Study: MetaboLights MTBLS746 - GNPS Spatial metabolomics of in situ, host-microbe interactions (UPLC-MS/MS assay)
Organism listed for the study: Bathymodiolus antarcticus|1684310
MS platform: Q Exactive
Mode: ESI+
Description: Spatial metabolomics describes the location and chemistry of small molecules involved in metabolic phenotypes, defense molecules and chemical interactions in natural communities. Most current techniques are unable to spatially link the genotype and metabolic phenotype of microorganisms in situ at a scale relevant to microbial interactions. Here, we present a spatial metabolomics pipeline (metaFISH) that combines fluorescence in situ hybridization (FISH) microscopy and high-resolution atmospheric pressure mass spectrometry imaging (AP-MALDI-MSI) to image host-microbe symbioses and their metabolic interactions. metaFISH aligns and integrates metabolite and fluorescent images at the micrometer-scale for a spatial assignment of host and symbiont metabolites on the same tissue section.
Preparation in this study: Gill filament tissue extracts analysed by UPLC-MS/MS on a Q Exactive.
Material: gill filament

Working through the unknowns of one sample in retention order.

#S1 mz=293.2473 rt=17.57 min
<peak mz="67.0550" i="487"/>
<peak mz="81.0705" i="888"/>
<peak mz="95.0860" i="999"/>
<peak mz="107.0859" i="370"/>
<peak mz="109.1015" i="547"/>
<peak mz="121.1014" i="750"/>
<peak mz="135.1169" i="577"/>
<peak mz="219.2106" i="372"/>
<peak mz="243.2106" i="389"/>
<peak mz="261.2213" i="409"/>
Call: A weak lead: FA 18:3 methyl ester, C19H32O2, [M+H]+.
Peaks:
  67.0550: C5H7+
  81.0705: C6H9+
  95.0860: C7H11+
  107.0859: C8H11+
  109.1015: C8H13+
  121.1014: C9H13+
  135.1169: C10H15+
  219.2106: C16H27+ (loss of C3H6O2)
  243.2106: C18H27+ (loss of CH6O2)
  261.2213: C18H29O+ (loss of CH4O)

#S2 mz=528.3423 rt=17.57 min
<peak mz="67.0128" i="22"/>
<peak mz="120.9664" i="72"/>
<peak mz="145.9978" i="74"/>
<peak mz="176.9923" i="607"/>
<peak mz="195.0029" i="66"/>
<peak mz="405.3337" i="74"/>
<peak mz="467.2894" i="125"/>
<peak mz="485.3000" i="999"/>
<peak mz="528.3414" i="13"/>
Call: Tentative composition C26H52NNaO6P+.

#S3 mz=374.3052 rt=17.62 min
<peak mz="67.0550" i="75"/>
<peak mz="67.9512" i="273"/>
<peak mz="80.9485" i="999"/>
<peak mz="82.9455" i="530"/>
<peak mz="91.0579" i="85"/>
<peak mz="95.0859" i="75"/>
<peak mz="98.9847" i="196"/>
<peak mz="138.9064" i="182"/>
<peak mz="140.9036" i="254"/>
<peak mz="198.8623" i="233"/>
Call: Tentative composition C24H40NO2+. Another ion of the same compound would help confirm this. Some main peaks are unassigned, so the spectrum may be mixed.

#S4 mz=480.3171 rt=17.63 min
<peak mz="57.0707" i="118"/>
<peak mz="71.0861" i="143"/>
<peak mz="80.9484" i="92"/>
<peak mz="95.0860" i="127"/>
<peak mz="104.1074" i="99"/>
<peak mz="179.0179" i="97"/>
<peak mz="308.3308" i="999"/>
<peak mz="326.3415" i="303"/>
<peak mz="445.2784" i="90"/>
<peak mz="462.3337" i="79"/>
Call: Small ions: 104.1074 C5H14NO+, 95.0860 C7H11+, 71.0861 C5H11+. No formula scored well. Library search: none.

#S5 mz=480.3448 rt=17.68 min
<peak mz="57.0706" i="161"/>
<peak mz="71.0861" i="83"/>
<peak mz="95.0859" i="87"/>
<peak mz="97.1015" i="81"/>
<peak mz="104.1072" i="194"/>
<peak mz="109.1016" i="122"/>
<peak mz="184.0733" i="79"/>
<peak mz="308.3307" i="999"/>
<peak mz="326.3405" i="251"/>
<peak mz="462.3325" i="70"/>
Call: The ion is C24H51NO6P+.

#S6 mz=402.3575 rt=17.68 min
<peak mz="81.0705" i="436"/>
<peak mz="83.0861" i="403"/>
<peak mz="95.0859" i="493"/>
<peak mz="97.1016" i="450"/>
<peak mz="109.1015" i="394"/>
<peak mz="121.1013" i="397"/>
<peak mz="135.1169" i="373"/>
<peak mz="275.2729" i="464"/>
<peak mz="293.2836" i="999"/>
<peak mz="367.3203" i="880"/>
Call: The ion is C23H48NO4+. Likely class: Glycerolipids.
Peaks:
  81.0705: C6H9+
  83.0861: C6H11+
  95.0859: C7H11+
  97.1016: C7H13+
  109.1015: C8H13+
  121.1013: C9H13+
  135.1169: C10H15+

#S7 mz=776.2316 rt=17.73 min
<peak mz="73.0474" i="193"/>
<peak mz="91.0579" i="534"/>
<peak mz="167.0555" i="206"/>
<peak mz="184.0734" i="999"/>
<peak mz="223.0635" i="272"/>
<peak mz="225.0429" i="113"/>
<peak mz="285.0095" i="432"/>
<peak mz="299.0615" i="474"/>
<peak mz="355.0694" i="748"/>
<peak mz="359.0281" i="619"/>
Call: Reads as siloxane background ion.

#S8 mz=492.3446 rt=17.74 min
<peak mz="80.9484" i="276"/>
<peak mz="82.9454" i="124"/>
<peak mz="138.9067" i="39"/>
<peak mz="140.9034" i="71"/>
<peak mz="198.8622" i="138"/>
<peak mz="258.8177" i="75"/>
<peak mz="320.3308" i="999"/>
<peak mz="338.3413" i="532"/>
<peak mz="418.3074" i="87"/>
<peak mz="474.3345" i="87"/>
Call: The ion is C25H51NO6P+.

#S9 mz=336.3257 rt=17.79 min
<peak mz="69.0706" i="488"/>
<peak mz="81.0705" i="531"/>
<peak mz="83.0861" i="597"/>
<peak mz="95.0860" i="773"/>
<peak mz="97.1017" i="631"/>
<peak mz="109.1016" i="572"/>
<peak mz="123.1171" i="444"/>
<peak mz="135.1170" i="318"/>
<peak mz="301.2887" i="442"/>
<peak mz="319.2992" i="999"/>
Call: The ion is C22H42NO+.
Peaks:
  69.0706: C5H9+
  81.0705: C6H9+
  83.0861: C6H11+
  95.0860: C7H11+
  97.1017: C7H13+
  109.1016: C8H13+
  123.1171: C9H15+
  135.1170: C10H15+

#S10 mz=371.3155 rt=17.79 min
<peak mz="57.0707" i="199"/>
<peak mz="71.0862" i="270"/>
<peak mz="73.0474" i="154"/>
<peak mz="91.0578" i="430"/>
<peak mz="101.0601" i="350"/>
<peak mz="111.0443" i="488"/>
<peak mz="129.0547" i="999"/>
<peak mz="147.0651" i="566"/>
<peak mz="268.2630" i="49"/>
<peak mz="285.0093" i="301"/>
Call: [M+H]+ of C22H42O4; best candidate, uncertain: Di(2-ethylhexyl) adipate, CCCCC(CC)COC(=O)CCCCC(=O)OCC(CC)CCCC. Likely class: Fatty Acyls.
Structure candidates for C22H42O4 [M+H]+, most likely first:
  Di(2-ethylhexyl) adipate, CCCCC(CC)COC(=O)CCCCC(=O)OCC(CC)CCCC 0.63
  Dioctyl adipate, CCCCCCCCOC(=O)CCCCC(=O)OCCCCCCCC 0.07
  something else 0.30
Peaks:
  57.0707: C4H9+
  71.0862: C5H11+
  101.0601: C5H9O2+
  111.0443: C6H7O2+
  129.0547: C6H9O3+
  147.0651: C6H11O4+

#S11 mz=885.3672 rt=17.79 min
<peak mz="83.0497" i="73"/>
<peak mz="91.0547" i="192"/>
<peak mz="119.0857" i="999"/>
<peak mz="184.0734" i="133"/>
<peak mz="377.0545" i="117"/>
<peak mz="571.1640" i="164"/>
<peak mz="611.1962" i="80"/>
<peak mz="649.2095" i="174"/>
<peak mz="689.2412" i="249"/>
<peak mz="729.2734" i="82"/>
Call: [M+H]+ of C53H58O8P2; best candidate, uncertain: CC(C)(c1ccccc1)c1ccc(OP2(=O)OCC3(CO2)COP(=O)(Oc2ccc(C(C)(C)c4ccccc4)cc2C(C)(C)c2ccccc2)OC3)c(C(C)(C)c2ccccc2)c1.
Structure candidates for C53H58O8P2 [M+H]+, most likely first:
  CC(C)(c1ccccc1)c1ccc(OP2(=O)OCC3(CO2)COP(=O)(Oc2ccc(C(C)(C)c4ccccc4)cc2C(C)(C)c2ccccc2)OC3)c(C(C)(C)c2ccccc2)c1 0.56
  something else 0.44
Peaks:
  83.0497: C5H7O+
  91.0547: C7H7+
  119.0857: C9H11+
  184.0734: C9H12O4+•
  611.1962: C32H37O8P2+

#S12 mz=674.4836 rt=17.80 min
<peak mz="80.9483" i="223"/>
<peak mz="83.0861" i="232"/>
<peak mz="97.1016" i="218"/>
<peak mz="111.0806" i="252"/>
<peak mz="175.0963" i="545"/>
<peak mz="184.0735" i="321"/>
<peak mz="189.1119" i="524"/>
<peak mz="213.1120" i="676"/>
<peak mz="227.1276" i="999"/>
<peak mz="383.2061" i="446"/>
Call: Small ions: 111.0806 C7H11O+, 97.1016 C7H13+, 83.0861 C6H11+. No formula scored well. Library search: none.

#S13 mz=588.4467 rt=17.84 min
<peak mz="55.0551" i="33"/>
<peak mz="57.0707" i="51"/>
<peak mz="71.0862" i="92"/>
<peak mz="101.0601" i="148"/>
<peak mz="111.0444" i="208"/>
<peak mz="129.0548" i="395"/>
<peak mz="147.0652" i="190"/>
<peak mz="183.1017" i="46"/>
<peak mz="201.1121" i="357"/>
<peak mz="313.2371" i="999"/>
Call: C32H62NO8+; most likely C32H58O8 as [M+NH4]+. No structure assigned.
Peaks:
  57.0707: C4H9+
  71.0862: C5H11+
  101.0601: C5H9O2+
  111.0444: C6H7O2+
  129.0548: C6H9O3+
  147.0652: C6H11O4+
  183.1017: C10H15O3+
  201.1121: C10H17O4+

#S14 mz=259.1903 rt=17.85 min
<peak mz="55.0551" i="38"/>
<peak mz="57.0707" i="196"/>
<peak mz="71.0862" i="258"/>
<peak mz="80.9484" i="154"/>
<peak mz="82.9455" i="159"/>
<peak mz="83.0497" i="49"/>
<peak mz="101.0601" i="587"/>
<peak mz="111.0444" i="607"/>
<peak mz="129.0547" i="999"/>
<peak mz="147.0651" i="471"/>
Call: [M+H]+ of C14H26O4; probably Mono(2-ethylhexyl) adipate, CCCCC(CC)COC(=O)CCCCC(=O)O or a near isomer.
Structure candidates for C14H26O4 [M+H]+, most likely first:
  Mono(2-ethylhexyl) adipate, CCCCC(CC)COC(=O)CCCCC(=O)O 0.40
  Diisobutyl adipate, CC(C)COC(=O)CCCCC(=O)OCC(C)C 0.04
  something else 0.56
Peaks:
  57.0707: C4H9+
  71.0862: C5H11+
  83.0497: C5H7O+
  101.0601: C5H9O2+
  111.0444: C6H7O2+
  129.0547: C6H9O3+
  147.0651: C6H11O4+

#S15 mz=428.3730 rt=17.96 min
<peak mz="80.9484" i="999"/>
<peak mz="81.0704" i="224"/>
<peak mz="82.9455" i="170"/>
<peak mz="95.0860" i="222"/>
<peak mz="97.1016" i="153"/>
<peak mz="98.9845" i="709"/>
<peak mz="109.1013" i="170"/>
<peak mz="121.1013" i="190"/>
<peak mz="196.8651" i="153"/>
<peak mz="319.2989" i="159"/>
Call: The ion is C25H50NO4+. Some main peaks are unassigned, so the spectrum may be mixed.
